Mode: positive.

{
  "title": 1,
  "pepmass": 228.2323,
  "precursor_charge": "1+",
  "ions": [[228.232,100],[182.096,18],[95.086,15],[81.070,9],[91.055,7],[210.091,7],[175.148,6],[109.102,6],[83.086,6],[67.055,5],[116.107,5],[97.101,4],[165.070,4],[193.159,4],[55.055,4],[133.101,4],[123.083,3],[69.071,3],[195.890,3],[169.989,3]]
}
Ion C14H30NO+, likely [M+H]+ of C14H29NO; structure open. Retention time: 4.4 min.

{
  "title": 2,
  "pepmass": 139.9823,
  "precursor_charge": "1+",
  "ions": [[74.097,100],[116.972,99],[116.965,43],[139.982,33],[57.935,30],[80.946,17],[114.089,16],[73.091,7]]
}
Likely inorganic or metal-containing ion. Retention time: 4.4 min.

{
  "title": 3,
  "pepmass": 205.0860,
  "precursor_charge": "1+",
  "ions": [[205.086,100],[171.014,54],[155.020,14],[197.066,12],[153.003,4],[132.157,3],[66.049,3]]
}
Best ion formula, uncertain: C12H13O3+. This ion alone may not settle the call. Retention time: 4.4 min.

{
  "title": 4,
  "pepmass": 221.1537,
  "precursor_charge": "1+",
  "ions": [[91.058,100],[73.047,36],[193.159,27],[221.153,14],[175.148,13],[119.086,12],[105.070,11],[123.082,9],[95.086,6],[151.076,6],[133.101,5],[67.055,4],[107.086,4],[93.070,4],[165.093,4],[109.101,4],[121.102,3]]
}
The ion is C14H21O2+. Some main peaks are unassigned, so the spectrum may be mixed. Retention time: 4.4 min.

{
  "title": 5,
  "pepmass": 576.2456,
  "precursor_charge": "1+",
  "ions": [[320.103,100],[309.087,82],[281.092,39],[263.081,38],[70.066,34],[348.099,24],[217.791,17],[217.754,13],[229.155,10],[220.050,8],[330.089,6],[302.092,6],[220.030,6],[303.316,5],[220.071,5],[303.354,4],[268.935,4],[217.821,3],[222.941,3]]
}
Ion C30H34N5O7+, likely [M+H]+ of C30H33N5O7; structure open. Retention time: 4.5 min.
Peak formulas, by exact mass: 348.099: C19H14N3O4+ | 330.089: C19H12N3O3+ | 320.103: C18H14N3O3+ | 309.087: C15H11N5O3+• | 281.092: C14H11N5O2+• | 263.081: C14H9N5O+• | 229.155: C11H21N2O3+ | 70.066: C4H8N+

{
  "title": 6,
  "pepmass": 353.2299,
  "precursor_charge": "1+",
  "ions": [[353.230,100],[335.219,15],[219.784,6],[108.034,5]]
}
Best ion formula, uncertain: C18H34NaO5+. Retention time: 4.5 min.

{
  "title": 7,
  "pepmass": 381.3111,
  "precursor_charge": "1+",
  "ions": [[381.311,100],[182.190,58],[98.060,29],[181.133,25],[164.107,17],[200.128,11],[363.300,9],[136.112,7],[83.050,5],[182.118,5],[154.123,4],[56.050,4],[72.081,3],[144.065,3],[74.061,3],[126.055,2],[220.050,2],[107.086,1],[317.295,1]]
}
Ion C22H41N2O3+, likely [M+H]+ of C22H40N2O3; structure open. Retention time: 4.5 min.
Peak formulas, by exact mass: 381.311: C22H41N2O3+ (precursor) | 200.128: C10H18NO3+ | 182.190: C12H24N+ | 182.118: C10H16NO2+ | 181.133: C10H17N2O+ | 164.107: C10H14NO+ | 154.123: C9H16NO+ | 144.065: C6H10NO3+ | 136.112: C9H14N+ | 98.060: C5H8NO+ | 83.050: C5H7O+ | 74.061: C3H8NO+ | 72.081: C4H10N+ | 56.050: C3H6N+
Possible structures for C22H40N2O3 [M+H]+ (probability): 0.29 CC1(C)CC2(CC(C)(C)N1O)OC1(CCCCCCCCCCC1)NC2=O | 0.04 CC1(C)CC2(CC(C)(CO)N1)OC1(CCCCCCCCCCC1)NC2=O (in silico) | 0.67 other

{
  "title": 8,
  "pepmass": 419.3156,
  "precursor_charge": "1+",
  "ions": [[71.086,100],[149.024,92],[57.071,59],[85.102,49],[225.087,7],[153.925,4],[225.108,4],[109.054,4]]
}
Ion C26H43O4+, likely [M+H]+ of C26H42O4; structure open. Retention time: 4.6 min.
Peak formulas, by exact mass: 149.024: C8H5O3+ | 85.102: C6H13+ | 71.086: C5H11+ | 57.071: C4H9+
Possible structures for C26H42O4 [M+H]+ (probability): 0.30 Diisononyl phthalate, CC(C)CCCCCCOC(=O)c1ccccc1C(=O)OCCCCCCC(C)C | 0.05 Bis(3,5,5-trimethylhexyl) phthalate, CC(CCOC(=O)c1ccccc1C(=O)OCCC(C)CC(C)(C)C)CC(C)(C)C | 0.03 bis(2,4-dimethylheptyl) benzene-1,2-dicarboxylate, CCCC(C)CC(C)COC(=O)c1ccccc1C(=O)OCC(C)CC(C)CCC | 0.62 other

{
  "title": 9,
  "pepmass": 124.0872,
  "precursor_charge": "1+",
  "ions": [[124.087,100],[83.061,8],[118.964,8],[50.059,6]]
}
The ion is C6H10N3+. This scan alone may not settle the call. Retention time: 4.6 min.

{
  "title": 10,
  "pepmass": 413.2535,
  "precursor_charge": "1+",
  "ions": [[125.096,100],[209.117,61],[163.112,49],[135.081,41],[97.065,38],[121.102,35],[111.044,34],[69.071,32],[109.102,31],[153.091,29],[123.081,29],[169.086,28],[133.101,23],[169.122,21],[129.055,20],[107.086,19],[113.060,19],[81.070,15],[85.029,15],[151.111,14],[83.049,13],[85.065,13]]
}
Ion C22H37O7+, likely [M+H]+ of C22H36O7; structure open. Retention time: 4.6 min.
Peak formulas, by exact mass: 209.117: C12H17O3+ | 169.122: C10H17O2+ | 169.086: C9H13O3+ | 163.112: C11H15O+ | 153.091: C9H13O2+ | 151.111: C10H15O+ | 135.081: C9H11O+ | 133.101: C10H13+ | 129.055: C6H9O3+ | 125.096: C8H13O+ | 123.081: C8H11O+ | 121.102: C9H13+ | 113.060: C6H9O2+ | 111.044: C6H7O2+ | 109.102: C8H13+ | 107.086: C8H11+ | 97.065: C6H9O+ | 85.065: C5H9O+ | 85.029: C4H5O2+ | 83.049: C5H7O+ | 81.070: C6H9+ | 69.071: C5H9+

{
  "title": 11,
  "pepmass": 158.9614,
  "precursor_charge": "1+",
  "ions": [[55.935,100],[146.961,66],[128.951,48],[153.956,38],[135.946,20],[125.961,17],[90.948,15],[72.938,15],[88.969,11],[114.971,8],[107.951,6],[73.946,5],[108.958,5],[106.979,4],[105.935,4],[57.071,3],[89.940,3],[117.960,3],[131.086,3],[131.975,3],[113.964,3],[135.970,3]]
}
Likely inorganic or metal-containing ion. Retention time: 4.7 min.

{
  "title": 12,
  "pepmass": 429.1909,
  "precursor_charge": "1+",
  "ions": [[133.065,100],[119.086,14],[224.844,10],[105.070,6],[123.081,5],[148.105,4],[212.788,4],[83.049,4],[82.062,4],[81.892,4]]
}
Best ion formula, uncertain: C24H29O7+. Retention time: 4.7 min.
Peak formulas, by exact mass: 133.065: C9H9O+ | 123.081: C8H11O+ | 119.086: C9H11+ | 105.070: C8H9+ | 83.049: C5H7O+

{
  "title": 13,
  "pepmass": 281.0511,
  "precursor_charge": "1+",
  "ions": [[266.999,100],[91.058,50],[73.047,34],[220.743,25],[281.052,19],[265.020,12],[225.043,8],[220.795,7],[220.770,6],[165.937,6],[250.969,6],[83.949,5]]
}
Likely siloxane background ion. Retention time: 4.8 min.

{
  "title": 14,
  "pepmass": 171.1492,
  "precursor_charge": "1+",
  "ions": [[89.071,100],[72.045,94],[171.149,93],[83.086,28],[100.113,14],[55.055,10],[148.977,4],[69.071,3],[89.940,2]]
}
Ion C9H19N2O+, likely [M+H]+ of C9H18N2O; structure open. Retention time: 4.8 min.
Peak formulas, by exact mass: 171.149: C9H19N2O+ (precursor) | 100.113: C6H14N+ loss of C3H5NO | 89.071: C3H9N2O+ loss of C6H10 | 83.086: C6H11+ loss of C3H8N2O | 72.045: C3H6NO+ loss of C6H13N | 55.055: C4H7+
Possible structures for C9H18N2O [M+H]+ (probability): 0.28 3-Cyclohexyl-1,1-dimethylurea, CN(C)C(=O)NC1CCCCC1 | 0.72 other

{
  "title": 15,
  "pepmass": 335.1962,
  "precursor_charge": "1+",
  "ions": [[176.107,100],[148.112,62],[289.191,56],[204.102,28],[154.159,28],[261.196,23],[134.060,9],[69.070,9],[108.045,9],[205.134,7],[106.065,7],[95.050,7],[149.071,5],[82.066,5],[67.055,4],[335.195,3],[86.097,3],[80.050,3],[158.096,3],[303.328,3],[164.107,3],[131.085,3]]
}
Ion C18H27N2O4+, likely [M+H]+ of C18H26N2O4; structure open. Retention time: 4.9 min.
Peak formulas, by exact mass: 335.195: C18H27N2O4+ (precursor) | 289.191: C17H25N2O2+ loss of CH2O2 | 261.196: C16H25N2O+ loss of C2H2O3 | 205.134: C12H17N2O+ | 204.102: C12H14NO2+ | 176.107: C11H14NO+ | 154.159: C10H20N+ | 149.071: C8H9N2O+ | 148.112: C10H14N+ | 134.060: C8H8NO+ | 108.045: C6H6NO+ | 106.065: C7H8N+ | 95.050: C6H7O+ | 82.066: C5H8N+ | 69.070: C5H9+ | 67.055: C5H7+

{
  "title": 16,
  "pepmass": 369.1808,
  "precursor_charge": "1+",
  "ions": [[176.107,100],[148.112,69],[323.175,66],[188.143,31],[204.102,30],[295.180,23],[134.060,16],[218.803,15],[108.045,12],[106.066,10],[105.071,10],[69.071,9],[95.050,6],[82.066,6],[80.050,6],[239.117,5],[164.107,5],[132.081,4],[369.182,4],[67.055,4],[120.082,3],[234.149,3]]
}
Ion C21H25N2O4+, likely [M+H]+ of C21H24N2O4; structure open. Retention time: 4.9 min.
Peak formulas, by exact mass: 369.182: C21H25N2O4+ (precursor) | 204.102: C12H14NO2+ | 188.143: C13H18N+ | 176.107: C11H14NO+ | 164.107: C10H14NO+ | 148.112: C10H14N+ | 134.060: C8H8NO+ | 132.081: C9H10N+ | 108.045: C6H6NO+ | 106.066: C7H8N+ | 105.071: C8H9+ | 95.050: C6H7O+ | 82.066: C5H8N+ | 80.050: C5H6N+ | 69.071: C5H9+

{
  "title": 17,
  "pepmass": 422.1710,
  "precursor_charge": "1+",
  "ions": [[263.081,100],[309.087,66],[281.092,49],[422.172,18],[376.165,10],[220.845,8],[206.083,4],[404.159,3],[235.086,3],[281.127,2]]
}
Ion C23H24N3O5+, likely [M+H]+ of C23H23N3O5; structure open. Retention time: 4.9 min.
Peak formulas, by exact mass: 422.172: C23H24N3O5+ (precursor) | 309.087: C17H13N2O4+ | 281.092: C16H13N2O3+ | 263.081: C16H11N2O2+
Possible structures for C23H23N3O5 [M+H]+ (probability): 0.11 CC(C)CC(NC(=O)c1cc2c([nH]c3ccccc32)c(-c2ccc(CO)o2)n1)C(=O)O (in silico) | 0.08 CCC(C)C(NC(=O)c1cc2c([nH]c3ccccc32)c(-c2ccc(CO)o2)n1)C(=O)O (in silico) | 0.81 other

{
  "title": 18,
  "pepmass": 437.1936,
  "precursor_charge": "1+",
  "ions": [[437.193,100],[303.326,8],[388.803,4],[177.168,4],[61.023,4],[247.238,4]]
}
Best ion formula, uncertain: C24H30NaO6+. This scan alone may not settle the call. Retention time: 5.0 min.

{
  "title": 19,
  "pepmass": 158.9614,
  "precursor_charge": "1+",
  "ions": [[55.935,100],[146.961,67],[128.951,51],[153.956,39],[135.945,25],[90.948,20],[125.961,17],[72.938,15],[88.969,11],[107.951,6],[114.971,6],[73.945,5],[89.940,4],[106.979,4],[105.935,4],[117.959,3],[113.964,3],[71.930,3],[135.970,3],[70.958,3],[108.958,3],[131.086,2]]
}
Likely inorganic or metal-containing ion. Retention time: 5.0 min.

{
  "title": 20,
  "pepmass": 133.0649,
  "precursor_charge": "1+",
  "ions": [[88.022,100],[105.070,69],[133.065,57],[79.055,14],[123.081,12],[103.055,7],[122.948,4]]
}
The ion is C9H9O+. Retention time: 5.0 min.

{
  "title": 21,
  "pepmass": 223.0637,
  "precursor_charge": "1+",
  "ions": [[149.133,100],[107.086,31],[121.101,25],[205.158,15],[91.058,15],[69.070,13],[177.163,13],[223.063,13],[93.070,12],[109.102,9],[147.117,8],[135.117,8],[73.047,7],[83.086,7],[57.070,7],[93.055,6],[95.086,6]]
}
Likely metal adduct ion. This scan alone may not settle the call. Retention time: 5.0 min.

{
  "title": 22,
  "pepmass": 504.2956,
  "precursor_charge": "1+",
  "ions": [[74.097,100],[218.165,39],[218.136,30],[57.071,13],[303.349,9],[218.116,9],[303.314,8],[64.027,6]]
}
Best ion formula, uncertain: C28H42NO7+. This scan alone may not settle the call. Retention time: 5.1 min.
Peak formulas, by exact mass: 74.097: C4H12N+ | 57.071: C4H9+

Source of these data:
Listed for the study as a whole: Botrytis cinerea, Bacillus subtilis
Mass spectrometer: Q Exactive HF
Method: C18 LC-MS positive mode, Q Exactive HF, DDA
Dataset: Botrytis-Bacillus - Interaction
